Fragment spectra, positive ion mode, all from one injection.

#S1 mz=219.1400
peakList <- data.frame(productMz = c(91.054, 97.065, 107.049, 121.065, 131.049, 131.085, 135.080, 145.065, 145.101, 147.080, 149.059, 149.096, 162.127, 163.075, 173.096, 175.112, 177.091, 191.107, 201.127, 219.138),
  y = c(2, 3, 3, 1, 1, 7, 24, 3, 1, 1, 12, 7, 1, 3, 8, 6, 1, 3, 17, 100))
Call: C14H19O2+; most likely C14H18O2 as [M+H]+. No structure assigned. RT = 17.6 min.
Peaks:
91.054: C7H7+
97.065: C6H9O+
107.049: C7H7O+
121.065: C8H9O+ (C6H10O lost)
131.049: C9H7O+ (C5H12O lost)
131.085: C10H11+ (C4H8O2 lost)
135.080: C9H11O+ (C5H8O lost)
145.065: C10H9O+ (C4H10O lost)
145.101: C11H13+ (C3H6O2 lost)
147.080: C10H11O+ (C4H8O lost)
149.059: C9H9O2+ (C5H10 lost)
149.096: C10H13O+ (C4H6O lost)
163.075: C10H11O2+ (C4H8 lost)
173.096: C12H13O+ (C2H6O lost)
175.112: C12H15O+ (C2H4O lost)
177.091: C11H13O2+ (C3H6 lost)
191.107: C12H15O2+ (C2H4 lost)
201.127: C14H17O+ (H2O lost)
219.138: C14H19O2+ (precursor)

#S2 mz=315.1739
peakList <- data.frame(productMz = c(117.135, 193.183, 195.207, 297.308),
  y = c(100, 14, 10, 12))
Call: Ion formula C23H23O+; adduct and structure open. A better scan would help confirm this. Some main peaks are unassigned, so the spectrum may be mixed. RT = 17.9 min

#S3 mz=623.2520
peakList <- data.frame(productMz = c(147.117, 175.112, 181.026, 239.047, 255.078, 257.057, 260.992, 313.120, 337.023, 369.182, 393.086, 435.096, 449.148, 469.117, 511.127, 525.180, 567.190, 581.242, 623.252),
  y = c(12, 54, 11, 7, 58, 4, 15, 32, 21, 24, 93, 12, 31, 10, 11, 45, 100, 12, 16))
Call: Neutral losses: C2H2O to 581.242, C4H8 to 567.190. Fragments with one fitting formula: 147.117 C11H15+. RT = 18.0 min

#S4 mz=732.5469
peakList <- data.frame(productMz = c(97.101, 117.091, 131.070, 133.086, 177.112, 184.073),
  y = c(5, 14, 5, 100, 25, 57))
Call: Fragments with one fitting formula: 97.101 C7H13+. Tentative formulas, best first: C40H79NO8P+, score 0.26. RT = 18.0 min

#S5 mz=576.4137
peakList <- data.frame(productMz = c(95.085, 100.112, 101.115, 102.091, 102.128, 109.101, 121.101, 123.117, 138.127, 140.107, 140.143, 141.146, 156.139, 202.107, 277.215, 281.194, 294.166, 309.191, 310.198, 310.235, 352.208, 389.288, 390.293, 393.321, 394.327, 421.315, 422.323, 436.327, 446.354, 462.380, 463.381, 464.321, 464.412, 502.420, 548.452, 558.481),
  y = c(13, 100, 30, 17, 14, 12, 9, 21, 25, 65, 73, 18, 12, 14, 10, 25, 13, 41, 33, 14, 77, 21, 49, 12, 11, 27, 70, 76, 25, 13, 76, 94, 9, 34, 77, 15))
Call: Fragments with one fitting formula: 156.139 C9H18NO+, 140.143 C9H18N+, 138.127 C9H16N+, 123.117 C9H15+, 121.101 C9H13+, 109.101 C8H13+, 102.128 C6H16N+, 100.112 C6H14N+, 95.085 C7H11+. RT = 19.3 min

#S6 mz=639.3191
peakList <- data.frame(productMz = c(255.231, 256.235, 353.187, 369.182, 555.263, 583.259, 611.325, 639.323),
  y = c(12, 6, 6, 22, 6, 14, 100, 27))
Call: Neutral losses: CO to 611.325, C4H8 to 583.259. RT = 20.0 min

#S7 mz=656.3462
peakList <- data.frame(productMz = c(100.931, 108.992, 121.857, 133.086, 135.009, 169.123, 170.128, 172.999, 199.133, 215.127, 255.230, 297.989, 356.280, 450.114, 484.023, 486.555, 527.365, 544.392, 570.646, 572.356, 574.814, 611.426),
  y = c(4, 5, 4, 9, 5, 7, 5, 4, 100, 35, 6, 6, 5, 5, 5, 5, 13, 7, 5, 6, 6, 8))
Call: Fragments with one fitting formula: 169.123 C10H17O2+, 133.086 C6H13O3+. RT = 21.4 min

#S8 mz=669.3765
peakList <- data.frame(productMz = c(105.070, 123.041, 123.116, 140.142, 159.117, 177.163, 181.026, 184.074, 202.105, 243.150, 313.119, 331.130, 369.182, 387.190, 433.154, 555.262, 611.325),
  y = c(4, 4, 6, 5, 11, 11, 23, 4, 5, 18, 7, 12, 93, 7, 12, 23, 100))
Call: Fragments with one fitting formula: 159.117 C12H15+, 123.116 C9H15+. RT = 22.4 min

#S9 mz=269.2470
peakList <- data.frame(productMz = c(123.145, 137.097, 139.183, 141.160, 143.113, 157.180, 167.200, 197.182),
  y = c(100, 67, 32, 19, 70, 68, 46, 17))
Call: Ion formula C17H33O2+; adduct and structure open. A better scan would help confirm this. Some main peaks are unassigned, so the spectrum may be mixed. RT = 22.5 min

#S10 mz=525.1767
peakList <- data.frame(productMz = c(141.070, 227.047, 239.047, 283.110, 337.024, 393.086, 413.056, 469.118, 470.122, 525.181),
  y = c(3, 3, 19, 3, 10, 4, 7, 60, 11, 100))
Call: Tentative formulas, best first: C32H26N2NaO4+, score 0.54. If right, neutral C32H26N2O4, [M+Na]+. If C32H26N2NaO4+: main product ions: 469.118 C28H18N2NaO4+, 227.047 C15H8NaO+, 141.070 C11H9+. RT = 24.0 min

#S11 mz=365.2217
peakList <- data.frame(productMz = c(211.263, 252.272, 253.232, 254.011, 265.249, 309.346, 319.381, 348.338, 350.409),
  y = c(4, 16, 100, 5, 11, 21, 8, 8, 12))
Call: Ion formula C23H29N2O2+; adduct and structure open. A better scan would help confirm this. Some main peaks are unassigned, so the spectrum may be mixed. RT = 25.7 min

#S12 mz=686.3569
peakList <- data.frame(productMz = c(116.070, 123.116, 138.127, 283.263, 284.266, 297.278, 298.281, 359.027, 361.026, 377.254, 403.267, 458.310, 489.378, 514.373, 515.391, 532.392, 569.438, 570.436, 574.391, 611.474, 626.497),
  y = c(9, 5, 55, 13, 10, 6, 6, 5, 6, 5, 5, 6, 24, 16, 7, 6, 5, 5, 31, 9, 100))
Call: Fragments with one fitting formula: 138.127 C9H16N+, 116.070 C5H10NO2+. RT = 26.1 min

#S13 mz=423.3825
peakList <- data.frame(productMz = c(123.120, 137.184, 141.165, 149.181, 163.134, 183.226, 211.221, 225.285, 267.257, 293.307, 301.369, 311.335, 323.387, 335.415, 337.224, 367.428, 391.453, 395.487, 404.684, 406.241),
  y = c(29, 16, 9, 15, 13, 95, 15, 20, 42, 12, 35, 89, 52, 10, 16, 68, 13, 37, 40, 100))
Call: Ion formula C27H51O3+; adduct and structure open. A better scan would help confirm this. Some main peaks are unassigned, so the spectrum may be mixed. RT = 27.0 min

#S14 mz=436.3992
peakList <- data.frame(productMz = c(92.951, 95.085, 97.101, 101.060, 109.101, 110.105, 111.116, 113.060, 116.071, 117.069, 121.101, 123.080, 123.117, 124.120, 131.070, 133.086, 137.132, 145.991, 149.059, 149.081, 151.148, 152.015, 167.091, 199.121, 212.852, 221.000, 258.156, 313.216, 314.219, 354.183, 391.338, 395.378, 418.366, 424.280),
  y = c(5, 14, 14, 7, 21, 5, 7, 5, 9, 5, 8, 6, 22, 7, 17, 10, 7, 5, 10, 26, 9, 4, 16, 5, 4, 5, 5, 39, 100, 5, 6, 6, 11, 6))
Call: Fragments with one fitting formula: 151.148 C11H19+, 137.132 C10H17+, 123.117 C9H15+, 121.101 C9H13+, 117.069 C9H9+, 116.071 C5H10NO2+, 111.116 C8H15+, 109.101 C8H13+, 101.060 C5H9O2+, 97.101 C7H13+, 95.085 C7H11+. RT = 27.6 min

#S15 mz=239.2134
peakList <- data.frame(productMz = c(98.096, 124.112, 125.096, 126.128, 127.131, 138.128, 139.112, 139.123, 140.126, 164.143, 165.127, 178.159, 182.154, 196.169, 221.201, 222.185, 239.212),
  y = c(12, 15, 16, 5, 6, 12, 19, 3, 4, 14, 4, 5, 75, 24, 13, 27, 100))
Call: Fragments with one fitting formula: 165.127 C11H17O+, 164.143 C11H18N+, 138.128 C9H16N+, 126.128 C8H16N+, 124.112 C8H14N+, 98.096 C6H12N+. RT = 29.1 min

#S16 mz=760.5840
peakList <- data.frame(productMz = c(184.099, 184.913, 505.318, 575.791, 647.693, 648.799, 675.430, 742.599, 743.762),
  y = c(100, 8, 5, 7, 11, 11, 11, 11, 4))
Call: Ion formula C42H83NO8P+; adduct and structure open. Some main peaks are unassigned, so the spectrum may be mixed. RT = 29.3 min

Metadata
Species: Homo sapiens
Instrument: LTQ Orbitrap Velos
Treatment: icMERS-CoV infection
Material: primary human airway epithelial cells
Time: 48 h
Method: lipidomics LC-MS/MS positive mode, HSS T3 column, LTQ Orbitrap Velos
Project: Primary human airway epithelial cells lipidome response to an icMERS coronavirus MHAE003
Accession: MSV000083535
